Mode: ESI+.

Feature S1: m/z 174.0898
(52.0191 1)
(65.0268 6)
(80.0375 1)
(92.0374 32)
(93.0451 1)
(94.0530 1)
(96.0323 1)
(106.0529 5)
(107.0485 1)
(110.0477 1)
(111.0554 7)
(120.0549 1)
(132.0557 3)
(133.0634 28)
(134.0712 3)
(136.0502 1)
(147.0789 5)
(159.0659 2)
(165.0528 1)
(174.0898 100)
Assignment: Mass differences fit HCN to 147.0789. By mass alone: 159.0659 C7H11O4+, 134.0712 C7H8N3+, 132.0557 C7H6N3+. Formula: undetermined. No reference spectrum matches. Retention time: 54.9 min.

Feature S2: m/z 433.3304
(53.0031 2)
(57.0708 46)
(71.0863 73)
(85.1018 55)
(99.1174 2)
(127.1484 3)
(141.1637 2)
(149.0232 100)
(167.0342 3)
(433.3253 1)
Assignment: C27H45O4+; most likely C27H44O4 as [M+H]+. No structure assigned. Likely class: Benzene and substituted derivatives. Estimated probability 0.92. Retention time: 53.9 min.
Ranked candidates for C27H44O4 [M+H]+: CC(C)CCCCCCCOC(=O)c1ccccc1C(=O)OCCCCCCC(C)C (0.14); 2-O-decyl 1-O-nonyl benzene-1,2-dicarboxylate, CCCCCCCCCCOC(=O)c1ccccc1C(=O)OCCCCCCCCC (0.09); not listed (0.77)
Fragment ions: 149.0232 C8H5O3+; 85.1018 C6H13+; 71.0863 C5H11+; 57.0708 C4H9+

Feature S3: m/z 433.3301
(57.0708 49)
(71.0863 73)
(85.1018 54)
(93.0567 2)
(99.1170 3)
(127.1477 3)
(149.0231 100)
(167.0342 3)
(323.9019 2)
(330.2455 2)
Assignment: C27H45O4+; most likely C27H44O4 as [M+H]+. No structure assigned. Likely class: Benzene and substituted derivatives. Estimated probability 0.92. Retention time: 54.7 min.
Ranked candidates for C27H44O4 [M+H]+: CC(C)CCCCCCCOC(=O)c1ccccc1C(=O)OCCCCCCC(C)C (0.14); 2-O-decyl 1-O-nonyl benzene-1,2-dicarboxylate, CCCCCCCCCCOC(=O)c1ccccc1C(=O)OCCCCCCCCC (0.09); not listed (0.77)
Fragment ions: 149.0231 C8H5O3+; 85.1018 C6H13+; 71.0863 C5H11+; 57.0708 C4H9+

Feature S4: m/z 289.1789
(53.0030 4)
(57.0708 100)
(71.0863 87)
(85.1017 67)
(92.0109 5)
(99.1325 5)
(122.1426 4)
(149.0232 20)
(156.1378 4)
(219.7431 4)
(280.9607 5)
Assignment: Ion formula probably C18H25O3+. Another ion of the same compound would help confirm this. Estimated probability 0.58. Retention time: 54.3 min.
Fragment ions: 149.0232 C8H5O3+; 85.1017 C6H13+; 71.0863 C5H11+; 57.0708 C4H9+; 53.0030 C3HO+

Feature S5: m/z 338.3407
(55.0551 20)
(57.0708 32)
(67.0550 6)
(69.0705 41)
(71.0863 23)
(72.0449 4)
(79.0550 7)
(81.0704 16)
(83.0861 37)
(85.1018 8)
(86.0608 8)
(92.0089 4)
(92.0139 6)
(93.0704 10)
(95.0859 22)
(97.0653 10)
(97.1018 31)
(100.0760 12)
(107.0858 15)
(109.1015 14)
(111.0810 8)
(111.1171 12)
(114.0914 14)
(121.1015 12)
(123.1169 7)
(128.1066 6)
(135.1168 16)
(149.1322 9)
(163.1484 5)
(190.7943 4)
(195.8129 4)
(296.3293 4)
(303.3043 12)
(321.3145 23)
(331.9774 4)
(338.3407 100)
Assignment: A weak lead: FA 22:1 amide, C22H43NO, [M+H]+. Estimated probability 0.57. Retention time: 54.2 min.
Fragment ions: 338.3407 C22H44NO+ (precursor); 163.1484 C12H19+; 149.1322 C11H17+; 135.1168 C10H15+; 128.1066 C7H14NO+; 123.1169 C9H15+; 121.1015 C9H13+; 114.0914 C6H12NO+; 111.1171 C8H15+; 111.0810 C7H11O+; 109.1015 C8H13+; 107.0858 C8H11+; 100.0760 C5H10NO+; 97.1018 C7H13+; 97.0653 C6H9O+; 95.0859 C7H11+; 93.0704 C7H9+; 86.0608 C4H8NO+; 85.1018 C6H13+; 83.0861 C6H11+; 81.0704 C6H9+; 79.0550 C6H7+; 72.0449 C3H6NO+; 71.0863 C5H11+; 69.0705 C5H9+; 67.0550 C5H7+; 57.0708 C4H9+; 55.0551 C4H7+

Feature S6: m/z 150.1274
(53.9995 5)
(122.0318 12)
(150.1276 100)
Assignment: Ion formula probably C10H16N+. A better scan would help confirm this. Retention time: 53.8 min.

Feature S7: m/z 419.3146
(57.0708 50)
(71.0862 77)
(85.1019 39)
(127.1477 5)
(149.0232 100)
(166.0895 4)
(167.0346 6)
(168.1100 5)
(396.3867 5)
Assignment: By mass alone: 85.1019 C6H13+, 71.0862 C5H11+. Formula: undetermined. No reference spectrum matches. Retention time: 53.4 min.

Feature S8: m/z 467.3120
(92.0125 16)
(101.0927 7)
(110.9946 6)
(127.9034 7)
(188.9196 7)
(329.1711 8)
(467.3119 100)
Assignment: Composition C28H44NaO4+; not identified further. Another ion of the same compound would help confirm this. Retention time: 53.2 min.

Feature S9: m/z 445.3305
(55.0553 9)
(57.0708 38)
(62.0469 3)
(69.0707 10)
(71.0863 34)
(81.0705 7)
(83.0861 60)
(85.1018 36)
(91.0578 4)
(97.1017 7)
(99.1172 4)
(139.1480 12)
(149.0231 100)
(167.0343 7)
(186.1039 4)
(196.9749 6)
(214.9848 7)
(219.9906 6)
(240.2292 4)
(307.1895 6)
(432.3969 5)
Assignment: C28H45O4+; most likely C28H44O4 as [M+H]+. No structure assigned. Estimated probability 0.86. Retention time: 53.4 min.
Fragment ions: 167.0343 C8H7O4+; 149.0231 C8H5O3+; 139.1480 C10H19+; 97.1017 C7H13+; 85.1018 C6H13+; 83.0861 C6H11+; 81.0705 C6H9+; 71.0863 C5H11+; 69.0707 C5H9+; 57.0708 C4H9+; 55.0553 C4H7+

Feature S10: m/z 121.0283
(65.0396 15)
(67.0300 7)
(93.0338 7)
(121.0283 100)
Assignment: Composition C7H5O2+; not identified further. A better scan would help confirm this. Estimated probability 0.98. Retention time: 54.5 min.
Ranked candidates: Salicylic acid, O=C(O)c1ccccc1O as [M+H-H2O]+ (0.30); cyclopenta[b]furan-4-one, O=C1C=Cc2occc21 as [M+H]+ (0.08); 8-oxabicyclo[3.2.1]octa-1(7),3,5-trien-2-one, O=c1ccc2ccc1o2 as [M+H]+ (0.06); O=C1C=Cc2cocc21 as [M+H]+ (in silico) (0.03); not listed (0.53)
Fragment ions: 121.0283 C7H5O2+ (precursor); 93.0338 C6H5O+ loss of CO; 65.0396 C5H5+ loss of C2O2

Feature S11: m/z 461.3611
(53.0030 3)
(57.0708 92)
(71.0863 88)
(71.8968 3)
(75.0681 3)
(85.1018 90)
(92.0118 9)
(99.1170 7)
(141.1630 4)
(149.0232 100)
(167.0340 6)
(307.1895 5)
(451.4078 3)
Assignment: Tentatively CC(C)CCCCCCCCOC(=O)c1ccccc1C(=O)OCCCCCCCC(C)C or a related isomer (C29H48O4, [M+H]+). Likely class: Benzene and substituted derivatives. Estimated probability 0.51. Retention time: 53.7 min.
Ranked candidates for C29H48O4 [M+H]+: CC(C)CCCCCCCCOC(=O)c1ccccc1C(=O)OCCCCCCCC(C)C (0.16); 1-O-decyl 2-O-undecyl benzene-1,2-dicarboxylate, CCCCCCCCCCCOC(=O)c1ccccc1C(=O)OCCCCCCCCCC (0.08); CC(C)CCCCCCCCCCOC(=O)c1ccccc1C(=O)OCCCCCC(C)C (0.05); 1-O-decyl 2-O-(9-methyldecyl) benzene-1,2-dicarboxylate, CCCCCCCCCCOC(=O)c1ccccc1C(=O)OCCCCCCCCC(C)C (0.04); 2-O-(8-methylnonyl) 1-O-undecyl benzene-1,2-dicarboxylate, CCCCCCCCCCCOC(=O)c1ccccc1C(=O)OCCCCCCCC(C)C (0.03); not listed (0.64)
Fragment ions: 167.0340 C8H7O4+; 149.0232 C8H5O3+; 99.1170 C7H15+; 85.1018 C6H13+; 71.0863 C5H11+; 57.0708 C4H9+

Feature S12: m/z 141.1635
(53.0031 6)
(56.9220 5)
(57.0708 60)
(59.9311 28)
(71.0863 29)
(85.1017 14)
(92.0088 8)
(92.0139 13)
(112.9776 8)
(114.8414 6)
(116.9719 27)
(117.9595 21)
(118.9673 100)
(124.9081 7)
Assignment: Composition C10H21+; not identified further. A better scan would help confirm this. Some main peaks are unassigned, so the spectrum may be mixed. Retention time: 53.2 min.

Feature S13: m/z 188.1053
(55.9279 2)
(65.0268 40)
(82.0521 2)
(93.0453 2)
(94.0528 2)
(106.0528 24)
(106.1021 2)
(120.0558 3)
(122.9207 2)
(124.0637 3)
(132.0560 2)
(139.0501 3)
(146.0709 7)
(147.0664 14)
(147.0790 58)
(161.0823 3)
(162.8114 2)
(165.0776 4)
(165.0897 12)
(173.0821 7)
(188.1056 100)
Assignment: By mass alone: 120.0558 C6H6N3+. Formula: undetermined. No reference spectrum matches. Retention time: 54.9 min.

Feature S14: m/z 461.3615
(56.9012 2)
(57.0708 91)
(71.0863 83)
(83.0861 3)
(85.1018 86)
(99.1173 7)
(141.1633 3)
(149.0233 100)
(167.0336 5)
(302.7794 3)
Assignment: Tentatively CC(C)CCCCCCCCOC(=O)c1ccccc1C(=O)OCCCCCCCC(C)C or a related isomer (C29H48O4, [M+H]+). Likely class: Benzene and substituted derivatives. Estimated probability 0.51. Retention time: 53.3 min.
Ranked candidates for C29H48O4 [M+H]+: CC(C)CCCCCCCCOC(=O)c1ccccc1C(=O)OCCCCCCCC(C)C (0.16); 1-O-decyl 2-O-undecyl benzene-1,2-dicarboxylate, CCCCCCCCCCCOC(=O)c1ccccc1C(=O)OCCCCCCCCCC (0.08); CC(C)CCCCCCCCCCOC(=O)c1ccccc1C(=O)OCCCCCC(C)C (0.05); 1-O-decyl 2-O-(9-methyldecyl) benzene-1,2-dicarboxylate, CCCCCCCCCCOC(=O)c1ccccc1C(=O)OCCCCCCCCC(C)C (0.04); 2-O-(8-methylnonyl) 1-O-undecyl benzene-1,2-dicarboxylate, CCCCCCCCCCCOC(=O)c1ccccc1C(=O)OCCCCCCCC(C)C (0.03); not listed (0.64)
Fragment ions: 167.0336 C8H7O4+; 149.0233 C8H5O3+; 99.1173 C7H15+; 85.1018 C6H13+; 71.0863 C5H11+; 57.0708 C4H9+

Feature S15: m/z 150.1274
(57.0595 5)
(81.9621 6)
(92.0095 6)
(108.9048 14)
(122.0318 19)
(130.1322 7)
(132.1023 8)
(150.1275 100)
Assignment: Ion formula probably C10H16N+. Retention time: 54.2 min.

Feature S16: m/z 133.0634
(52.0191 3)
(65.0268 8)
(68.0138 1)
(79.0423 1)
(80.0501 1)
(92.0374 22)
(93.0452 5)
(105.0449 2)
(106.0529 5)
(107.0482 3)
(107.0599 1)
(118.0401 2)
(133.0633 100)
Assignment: Mass differences fit HCN to 106.0529. By mass alone: 118.0401 C6H4N3+, 105.0449 C6H5N2+, 93.0452 C5H5N2+. Formula: undetermined. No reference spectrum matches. Retention time: 54.8 min.

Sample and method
Instrument: Q Exactive
Study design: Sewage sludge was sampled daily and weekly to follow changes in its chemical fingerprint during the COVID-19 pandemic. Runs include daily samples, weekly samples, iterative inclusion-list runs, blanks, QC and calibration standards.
This injection: method: iterative inclusion list acquisition; material: sewage sludge
Title: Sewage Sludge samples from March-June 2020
